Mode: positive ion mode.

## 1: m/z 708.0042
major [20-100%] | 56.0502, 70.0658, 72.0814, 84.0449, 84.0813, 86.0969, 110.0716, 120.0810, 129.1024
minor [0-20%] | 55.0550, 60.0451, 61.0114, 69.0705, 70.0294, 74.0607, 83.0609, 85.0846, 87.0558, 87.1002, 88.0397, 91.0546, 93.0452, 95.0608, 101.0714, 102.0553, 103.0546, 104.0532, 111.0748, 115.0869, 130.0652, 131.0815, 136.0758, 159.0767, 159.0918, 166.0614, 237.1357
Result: Low-mass fragments fit 159.0918 C10H11N2+, 130.0652 C9H8N+, 120.0810 C8H10N+, 110.0716 C5H8N3+, 103.0546 C8H7+, 102.0553 C4H8NO2+, 101.0714 C4H9N2O+, 95.0608 C5H7N2+, 93.0452 C5H5N2+, 91.0546 C7H7+, 87.0558 C3H7N2O+, 86.0969 C5H12N+, 84.0813 C5H10N+, 84.0449 C4H6NO+, 83.0609 C4H7N2+, 74.0607 C3H8NO+, 72.0814 C4H10N+, 70.0658 C4H8N+, 70.0294 C3H4NO+, 69.0705 C5H9+, 60.0451 C2H6NO+, 56.0502 C3H6N+, 55.0550 C4H7+. Commonly read as 120.0810 (phenylalanine immonium), 110.0716 (histidine immonium), 86.0969 (leucine or isoleucine immonium), though other structures fit. Formula: undetermined. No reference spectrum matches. Eluted at 150 s.

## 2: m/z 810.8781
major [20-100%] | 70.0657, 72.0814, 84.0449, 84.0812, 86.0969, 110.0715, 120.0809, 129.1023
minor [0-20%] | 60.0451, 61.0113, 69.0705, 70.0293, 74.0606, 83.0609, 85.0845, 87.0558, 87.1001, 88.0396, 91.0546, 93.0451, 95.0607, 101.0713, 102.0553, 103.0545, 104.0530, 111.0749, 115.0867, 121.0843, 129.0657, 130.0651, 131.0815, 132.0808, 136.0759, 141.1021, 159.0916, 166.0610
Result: Low-mass fragments fit 159.0916 C10H11N2+, 130.0651 C9H8N+, 120.0809 C8H10N+, 110.0715 C5H8N3+, 103.0545 C8H7+, 102.0553 C4H8NO2+, 101.0713 C4H9N2O+, 95.0607 C5H7N2+, 93.0451 C5H5N2+, 91.0546 C7H7+, 87.0558 C3H7N2O+, 86.0969 C5H12N+, 84.0812 C5H10N+, 84.0449 C4H6NO+, 83.0609 C4H7N2+, 74.0606 C3H8NO+, 72.0814 C4H10N+, 70.0657 C4H8N+, 69.0705 C5H9+, 60.0451 C2H6NO+. Commonly read as 120.0809 (phenylalanine immonium), 110.0715 (histidine immonium), 86.0969 (leucine or isoleucine immonium), though other structures fit. Formula: undetermined. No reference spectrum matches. Eluted at 150 s.

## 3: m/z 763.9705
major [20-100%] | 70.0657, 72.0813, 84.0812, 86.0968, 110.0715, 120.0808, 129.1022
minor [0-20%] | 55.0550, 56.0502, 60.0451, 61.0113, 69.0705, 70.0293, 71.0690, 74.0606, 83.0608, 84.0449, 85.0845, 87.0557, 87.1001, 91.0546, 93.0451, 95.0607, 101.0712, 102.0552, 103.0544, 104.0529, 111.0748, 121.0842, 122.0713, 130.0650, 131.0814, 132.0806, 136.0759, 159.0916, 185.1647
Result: Low-mass fragments fit 159.0916 C10H11N2+, 131.0814 C5H11N2O2+, 120.0808 C8H10N+, 110.0715 C5H8N3+, 103.0544 C8H7+, 95.0607 C5H7N2+, 93.0451 C5H5N2+, 91.0546 C7H7+, 87.0557 C3H7N2O+, 86.0968 C5H12N+, 84.0812 C5H10N+, 84.0449 C4H6NO+, 83.0608 C4H7N2+, 74.0606 C3H8NO+, 72.0813 C4H10N+, 70.0657 C4H8N+, 60.0451 C2H6NO+, 56.0502 C3H6N+, 55.0550 C4H7+. Commonly read as 120.0808 (phenylalanine immonium), 110.0715 (histidine immonium), 86.0968 (leucine or isoleucine immonium), though other structures fit. Formula: undetermined. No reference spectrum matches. Eluted at 151 s.

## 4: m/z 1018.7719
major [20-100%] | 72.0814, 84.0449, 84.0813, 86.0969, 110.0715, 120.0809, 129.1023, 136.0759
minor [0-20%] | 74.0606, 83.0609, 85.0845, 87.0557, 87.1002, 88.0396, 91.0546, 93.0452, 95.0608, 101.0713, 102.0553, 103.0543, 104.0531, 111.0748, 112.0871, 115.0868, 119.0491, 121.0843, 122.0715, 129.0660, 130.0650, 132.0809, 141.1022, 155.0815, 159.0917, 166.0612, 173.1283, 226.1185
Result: Low-mass fragments fit 159.0917 C10H11N2+, 130.0650 C9H8N+, 120.0809 C8H10N+, 115.0868 C5H11N2O+, 112.0871 C5H10N3+, 110.0715 C5H8N3+, 103.0543 C8H7+, 102.0553 C4H8NO2+, 101.0713 C4H9N2O+, 95.0608 C5H7N2+, 93.0452 C5H5N2+, 91.0546 C7H7+, 87.0557 C3H7N2O+, 86.0969 C5H12N+, 84.0813 C5H10N+, 84.0449 C4H6NO+, 83.0609 C4H7N2+, 74.0606 C3H8NO+, 72.0814 C4H10N+. Commonly read as 120.0809 (phenylalanine immonium), 110.0715 (histidine immonium), 86.0969 (leucine or isoleucine immonium), though other structures fit. Formula: undetermined. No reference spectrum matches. Eluted at 152 s.

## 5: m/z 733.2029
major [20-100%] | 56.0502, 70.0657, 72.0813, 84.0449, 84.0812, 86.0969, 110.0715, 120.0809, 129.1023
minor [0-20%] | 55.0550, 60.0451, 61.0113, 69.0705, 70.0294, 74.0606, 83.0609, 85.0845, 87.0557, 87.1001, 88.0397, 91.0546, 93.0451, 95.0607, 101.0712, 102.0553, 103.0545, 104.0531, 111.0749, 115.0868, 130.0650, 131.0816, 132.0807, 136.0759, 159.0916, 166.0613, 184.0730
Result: Low-mass fragments fit 159.0916 C10H11N2+, 131.0816 C5H11N2O2+, 130.0650 C9H8N+, 120.0809 C8H10N+, 110.0715 C5H8N3+, 103.0545 C8H7+, 102.0553 C4H8NO2+, 101.0712 C4H9N2O+, 95.0607 C5H7N2+, 93.0451 C5H5N2+, 91.0546 C7H7+, 87.0557 C3H7N2O+, 86.0969 C5H12N+, 84.0812 C5H10N+, 84.0449 C4H6NO+, 83.0609 C4H7N2+, 74.0606 C3H8NO+, 72.0813 C4H10N+, 70.0657 C4H8N+, 70.0294 C3H4NO+, 69.0705 C5H9+, 60.0451 C2H6NO+, 56.0502 C3H6N+, 55.0550 C4H7+. Commonly read as 120.0809 (phenylalanine immonium), 110.0715 (histidine immonium), 84.0812 (lysine or pipecolate immonium), though other structures fit. Ranked ion formulas (unconfirmed): C28H37N4O19+ 0.26. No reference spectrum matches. Eluted at 153 s.

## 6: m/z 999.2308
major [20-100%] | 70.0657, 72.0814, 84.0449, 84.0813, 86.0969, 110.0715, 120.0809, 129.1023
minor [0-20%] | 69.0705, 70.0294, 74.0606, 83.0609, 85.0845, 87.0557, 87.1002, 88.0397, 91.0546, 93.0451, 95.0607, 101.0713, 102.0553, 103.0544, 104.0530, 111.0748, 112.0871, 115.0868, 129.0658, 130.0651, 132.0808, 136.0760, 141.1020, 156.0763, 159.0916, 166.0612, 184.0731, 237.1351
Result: Low-mass fragments fit 159.0916 C10H11N2+, 132.0808 C9H10N+, 130.0651 C9H8N+, 120.0809 C8H10N+, 115.0868 C5H11N2O+, 110.0715 C5H8N3+, 103.0544 C8H7+, 102.0553 C4H8NO2+, 101.0713 C4H9N2O+, 95.0607 C5H7N2+, 93.0451 C5H5N2+, 91.0546 C7H7+, 87.0557 C3H7N2O+, 86.0969 C5H12N+, 84.0813 C5H10N+, 84.0449 C4H6NO+, 83.0609 C4H7N2+, 74.0606 C3H8NO+, 72.0814 C4H10N+, 70.0657 C4H8N+. Commonly read as 120.0809 (phenylalanine immonium), 110.0715 (histidine immonium), 84.0813 (lysine or pipecolate immonium), though other structures fit. Formula: undetermined. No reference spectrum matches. Eluted at 153 s.

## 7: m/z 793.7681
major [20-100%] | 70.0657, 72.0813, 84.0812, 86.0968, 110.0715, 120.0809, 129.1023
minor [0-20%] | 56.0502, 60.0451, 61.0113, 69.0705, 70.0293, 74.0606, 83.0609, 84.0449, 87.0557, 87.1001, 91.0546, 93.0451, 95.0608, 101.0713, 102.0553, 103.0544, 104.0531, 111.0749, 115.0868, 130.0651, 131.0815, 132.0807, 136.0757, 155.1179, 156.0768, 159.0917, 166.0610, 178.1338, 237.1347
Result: Low-mass fragments fit 159.0917 C10H11N2+, 120.0809 C8H10N+, 110.0715 C5H8N3+, 95.0608 C5H7N2+, 93.0451 C5H5N2+, 87.0557 C3H7N2O+, 86.0968 C5H12N+, 84.0812 C5H10N+, 84.0449 C4H6NO+, 83.0609 C4H7N2+, 72.0813 C4H10N+, 70.0657 C4H8N+, 60.0451 C2H6NO+, 56.0502 C3H6N+. Commonly read as 120.0809 (phenylalanine immonium), 110.0715 (histidine immonium), 86.0968 (leucine or isoleucine immonium), though other structures fit. Formula: undetermined. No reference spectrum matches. Eluted at 153 s.

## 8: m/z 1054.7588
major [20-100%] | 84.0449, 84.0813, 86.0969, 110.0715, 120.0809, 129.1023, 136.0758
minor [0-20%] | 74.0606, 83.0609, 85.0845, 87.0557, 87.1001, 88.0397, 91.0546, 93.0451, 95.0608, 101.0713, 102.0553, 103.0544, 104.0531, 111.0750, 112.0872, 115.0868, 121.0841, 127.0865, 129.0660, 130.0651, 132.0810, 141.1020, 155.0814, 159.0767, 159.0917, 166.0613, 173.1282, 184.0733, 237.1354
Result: Low-mass fragments fit 159.0917 C10H11N2+, 132.0810 C9H10N+, 130.0651 C9H8N+, 120.0809 C8H10N+, 115.0868 C5H11N2O+, 112.0872 C5H10N3+, 110.0715 C5H8N3+, 103.0544 C8H7+, 102.0553 C4H8NO2+, 101.0713 C4H9N2O+, 95.0608 C5H7N2+, 93.0451 C5H5N2+, 91.0546 C7H7+, 87.0557 C3H7N2O+, 86.0969 C5H12N+, 84.0813 C5H10N+, 84.0449 C4H6NO+, 83.0609 C4H7N2+, 74.0606 C3H8NO+. Commonly read as 120.0809 (phenylalanine immonium), 110.0715 (histidine immonium), 84.0813 (lysine or pipecolate immonium), though other structures fit. Formula: undetermined. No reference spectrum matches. Eluted at 154 s.

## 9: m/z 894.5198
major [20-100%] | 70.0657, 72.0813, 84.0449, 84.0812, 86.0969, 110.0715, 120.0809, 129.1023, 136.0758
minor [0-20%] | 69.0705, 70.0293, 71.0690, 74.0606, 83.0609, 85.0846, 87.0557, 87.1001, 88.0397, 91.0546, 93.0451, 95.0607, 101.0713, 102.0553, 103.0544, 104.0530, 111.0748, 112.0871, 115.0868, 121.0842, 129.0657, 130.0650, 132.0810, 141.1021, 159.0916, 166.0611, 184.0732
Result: Low-mass fragments fit 159.0916 C10H11N2+, 130.0650 C9H8N+, 120.0809 C8H10N+, 115.0868 C5H11N2O+, 110.0715 C5H8N3+, 103.0544 C8H7+, 102.0553 C4H8NO2+, 101.0713 C4H9N2O+, 95.0607 C5H7N2+, 93.0451 C5H5N2+, 91.0546 C7H7+, 87.0557 C3H7N2O+, 86.0969 C5H12N+, 84.0812 C5H10N+, 84.0449 C4H6NO+, 83.0609 C4H7N2+, 74.0606 C3H8NO+, 72.0813 C4H10N+, 70.0657 C4H8N+, 69.0705 C5H9+. Commonly read as 120.0809 (phenylalanine immonium), 110.0715 (histidine immonium), 84.0812 (lysine or pipecolate immonium), though other structures fit. Formula: undetermined. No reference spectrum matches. Eluted at 155 s.

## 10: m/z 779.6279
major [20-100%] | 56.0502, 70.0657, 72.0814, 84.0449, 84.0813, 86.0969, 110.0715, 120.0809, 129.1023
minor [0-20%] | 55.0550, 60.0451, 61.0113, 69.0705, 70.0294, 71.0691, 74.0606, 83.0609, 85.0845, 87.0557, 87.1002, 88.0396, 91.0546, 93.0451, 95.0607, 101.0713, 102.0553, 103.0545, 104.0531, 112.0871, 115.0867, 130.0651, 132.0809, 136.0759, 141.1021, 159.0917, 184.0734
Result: Low-mass fragments fit 159.0917 C10H11N2+, 130.0651 C9H8N+, 120.0809 C8H10N+, 115.0867 C5H11N2O+, 110.0715 C5H8N3+, 103.0545 C8H7+, 102.0553 C4H8NO2+, 101.0713 C4H9N2O+, 93.0451 C5H5N2+, 91.0546 C7H7+, 88.0396 C3H6NO2+, 87.0557 C3H7N2O+, 86.0969 C5H12N+, 84.0813 C5H10N+, 84.0449 C4H6NO+, 83.0609 C4H7N2+, 74.0606 C3H8NO+, 72.0814 C4H10N+, 70.0657 C4H8N+, 69.0705 C5H9+, 60.0451 C2H6NO+, 56.0502 C3H6N+, 55.0550 C4H7+. Commonly read as 120.0809 (phenylalanine immonium), 110.0715 (histidine immonium), 84.0813 (lysine or pipecolate immonium), though other structures fit. Formula: undetermined. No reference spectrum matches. Eluted at 155 s.

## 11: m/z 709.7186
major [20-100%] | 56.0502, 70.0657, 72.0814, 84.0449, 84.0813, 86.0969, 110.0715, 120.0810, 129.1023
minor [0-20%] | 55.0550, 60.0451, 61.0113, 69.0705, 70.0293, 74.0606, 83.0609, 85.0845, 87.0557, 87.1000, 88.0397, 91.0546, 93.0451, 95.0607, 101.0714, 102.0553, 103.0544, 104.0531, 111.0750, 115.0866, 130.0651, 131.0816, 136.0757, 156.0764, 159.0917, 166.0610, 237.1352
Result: Low-mass fragments fit 159.0917 C10H11N2+, 120.0810 C8H10N+, 110.0715 C5H8N3+, 102.0553 C4H8NO2+, 101.0714 C4H9N2O+, 95.0607 C5H7N2+, 93.0451 C5H5N2+, 91.0546 C7H7+, 87.0557 C3H7N2O+, 86.0969 C5H12N+, 84.0813 C5H10N+, 84.0449 C4H6NO+, 83.0609 C4H7N2+, 74.0606 C3H8NO+, 72.0814 C4H10N+, 70.0657 C4H8N+, 69.0705 C5H9+, 60.0451 C2H6NO+, 56.0502 C3H6N+, 55.0550 C4H7+. Commonly read as 120.0810 (phenylalanine immonium), 110.0715 (histidine immonium), 84.0813 (lysine or pipecolate immonium), though other structures fit. Formula: undetermined. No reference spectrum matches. Eluted at 156 s.

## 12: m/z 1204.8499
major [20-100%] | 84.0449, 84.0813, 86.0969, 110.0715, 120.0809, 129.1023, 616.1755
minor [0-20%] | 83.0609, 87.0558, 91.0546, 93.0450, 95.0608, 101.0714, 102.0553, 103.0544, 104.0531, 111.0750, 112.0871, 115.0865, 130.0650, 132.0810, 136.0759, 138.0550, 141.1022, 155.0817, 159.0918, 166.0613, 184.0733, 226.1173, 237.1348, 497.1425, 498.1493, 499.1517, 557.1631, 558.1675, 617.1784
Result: Low-mass fragments fit 159.0918 C10H11N2+, 132.0810 C9H10N+, 130.0650 C9H8N+, 120.0809 C8H10N+, 115.0865 C5H11N2O+, 112.0871 C5H10N3+, 110.0715 C5H8N3+, 103.0544 C8H7+, 102.0553 C4H8NO2+, 101.0714 C4H9N2O+, 95.0608 C5H7N2+, 93.0450 C5H5N2+, 91.0546 C7H7+, 87.0558 C3H7N2O+, 86.0969 C5H12N+, 84.0813 C5H10N+, 84.0449 C4H6NO+, 83.0609 C4H7N2+. Commonly read as 120.0809 (phenylalanine immonium), 110.0715 (histidine immonium), 84.0813 (lysine or pipecolate immonium), though other structures fit. Formula: undetermined. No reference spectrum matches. Eluted at 162 s.

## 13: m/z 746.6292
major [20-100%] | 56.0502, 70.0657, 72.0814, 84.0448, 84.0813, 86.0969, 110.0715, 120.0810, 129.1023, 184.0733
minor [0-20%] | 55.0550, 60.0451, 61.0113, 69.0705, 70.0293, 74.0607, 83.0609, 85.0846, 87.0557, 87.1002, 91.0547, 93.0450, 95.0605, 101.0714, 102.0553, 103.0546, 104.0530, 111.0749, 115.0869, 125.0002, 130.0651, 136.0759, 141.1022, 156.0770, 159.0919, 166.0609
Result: Low-mass fragments fit 159.0919 C10H11N2+, 120.0810 C8H10N+, 110.0715 C5H8N3+, 103.0546 C8H7+, 102.0553 C4H8NO2+, 101.0714 C4H9N2O+, 93.0450 C5H5N2+, 91.0547 C7H7+, 87.0557 C3H7N2O+, 86.0969 C5H12N+, 84.0813 C5H10N+, 84.0448 C4H6NO+, 83.0609 C4H7N2+, 74.0607 C3H8NO+, 72.0814 C4H10N+, 70.0657 C4H8N+, 70.0293 C3H4NO+, 69.0705 C5H9+, 60.0451 C2H6NO+, 56.0502 C3H6N+, 55.0550 C4H7+. Commonly read as 120.0810 (phenylalanine immonium), 110.0715 (histidine immonium), 84.0813 (lysine or pipecolate immonium), though other structures fit. Formula: undetermined. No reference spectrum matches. Eluted at 165 s.

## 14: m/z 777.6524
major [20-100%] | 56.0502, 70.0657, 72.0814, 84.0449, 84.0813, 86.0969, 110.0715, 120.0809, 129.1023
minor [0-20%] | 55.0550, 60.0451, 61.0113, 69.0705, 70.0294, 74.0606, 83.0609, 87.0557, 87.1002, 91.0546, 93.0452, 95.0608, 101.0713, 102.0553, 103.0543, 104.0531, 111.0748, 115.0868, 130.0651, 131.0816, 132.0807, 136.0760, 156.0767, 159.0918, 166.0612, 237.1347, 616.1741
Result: Low-mass fragments fit 159.0918 C10H11N2+, 131.0816 C5H11N2O2+, 120.0809 C8H10N+, 110.0715 C5H8N3+, 103.0543 C8H7+, 102.0553 C4H8NO2+, 101.0713 C4H9N2O+, 93.0452 C5H5N2+, 91.0546 C7H7+, 87.0557 C3H7N2O+, 86.0969 C5H12N+, 84.0813 C5H10N+, 84.0449 C4H6NO+, 83.0609 C4H7N2+, 74.0606 C3H8NO+, 72.0814 C4H10N+, 70.0657 C4H8N+, 70.0294 C3H4NO+, 69.0705 C5H9+, 60.0451 C2H6NO+, 56.0502 C3H6N+, 55.0550 C4H7+. Commonly read as 120.0809 (phenylalanine immonium), 110.0715 (histidine immonium), 84.0813 (lysine or pipecolate immonium), though other structures fit. Formula: undetermined. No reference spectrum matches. Eluted at 165 s.

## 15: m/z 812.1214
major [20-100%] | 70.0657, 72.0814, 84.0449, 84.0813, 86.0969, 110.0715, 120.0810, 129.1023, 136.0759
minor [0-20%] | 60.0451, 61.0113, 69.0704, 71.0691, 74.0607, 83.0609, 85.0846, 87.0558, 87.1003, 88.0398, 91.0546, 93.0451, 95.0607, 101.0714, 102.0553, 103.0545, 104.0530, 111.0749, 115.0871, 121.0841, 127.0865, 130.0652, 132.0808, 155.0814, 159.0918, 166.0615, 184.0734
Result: Low-mass fragments fit 159.0918 C10H11N2+, 120.0810 C8H10N+, 110.0715 C5H8N3+, 103.0545 C8H7+, 102.0553 C4H8NO2+, 101.0714 C4H9N2O+, 93.0451 C5H5N2+, 91.0546 C7H7+, 87.0558 C3H7N2O+, 86.0969 C5H12N+, 84.0813 C5H10N+, 84.0449 C4H6NO+, 83.0609 C4H7N2+, 74.0607 C3H8NO+, 72.0814 C4H10N+, 70.0657 C4H8N+, 60.0451 C2H6NO+. Commonly read as 120.0810 (phenylalanine immonium), 110.0715 (histidine immonium), 84.0813 (lysine or pipecolate immonium), though other structures fit. Formula: undetermined. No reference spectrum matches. Eluted at 168 s.

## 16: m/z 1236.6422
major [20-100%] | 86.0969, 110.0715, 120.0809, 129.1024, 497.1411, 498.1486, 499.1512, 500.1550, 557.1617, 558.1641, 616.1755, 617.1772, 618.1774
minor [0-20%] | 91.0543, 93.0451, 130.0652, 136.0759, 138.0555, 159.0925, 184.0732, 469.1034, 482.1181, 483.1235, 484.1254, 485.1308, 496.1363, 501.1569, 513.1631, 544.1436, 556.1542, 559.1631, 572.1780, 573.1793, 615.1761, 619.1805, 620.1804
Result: Low-mass fragments fit 159.0925 C10H11N2+, 138.0555 C7H8NO2+, 130.0652 C9H8N+, 120.0809 C8H10N+, 110.0715 C5H8N3+, 93.0451 C5H5N2+, 91.0543 C7H7+, 86.0969 C5H12N+. Commonly read as 120.0809 (phenylalanine immonium), 110.0715 (histidine immonium), though other structures fit. Formula: undetermined. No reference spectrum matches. Eluted at 168 s.

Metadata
Sample origin: Golden Syrian hamster
Instrument: Q Exactive Plus
This injection: material: spleen; method: C8 column, positive mode, Q Exactive Plus; health: uninfected; treatment: no antibiotics
Data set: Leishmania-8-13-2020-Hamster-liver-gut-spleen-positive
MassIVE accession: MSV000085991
